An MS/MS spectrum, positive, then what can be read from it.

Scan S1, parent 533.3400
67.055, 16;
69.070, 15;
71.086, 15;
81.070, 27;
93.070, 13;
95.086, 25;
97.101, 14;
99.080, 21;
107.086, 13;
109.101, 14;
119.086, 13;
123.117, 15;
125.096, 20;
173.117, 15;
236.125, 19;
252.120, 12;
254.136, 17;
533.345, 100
By mass alone: 123.117 C9H15+, 119.086 C9H11+, 109.101 C8H13+, 107.086 C8H11+, 97.101 C7H13+, 95.086 C7H11+, 93.070 C7H9+, 81.070 C6H9+, 71.086 C5H11+, 69.070 C5H9+, 67.055 C5H7+. Observed at 5.4 min.

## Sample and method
Sample origin: Mus musculus
MS platform: Q Exactive
Preparation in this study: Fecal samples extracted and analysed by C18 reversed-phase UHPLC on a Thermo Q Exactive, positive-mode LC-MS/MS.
Study design: Fecal metabolomics of mice subjected to sleep disruption compared with undisturbed controls. Mice on regular chow or high-fat diet were sampled before sleep disruption and 2 and 4 days after it began.
Run details: method: C18 RP UHPLC, Q Exactive, positive mode; latitude and longitude as deposited: 42.06 N, 87.67 W; strain: C57BL/6N; treatment: sleep disruption; time: before sleep disruption; medium: regular chow diet; material: feces
Data set: ONR MouseStudy
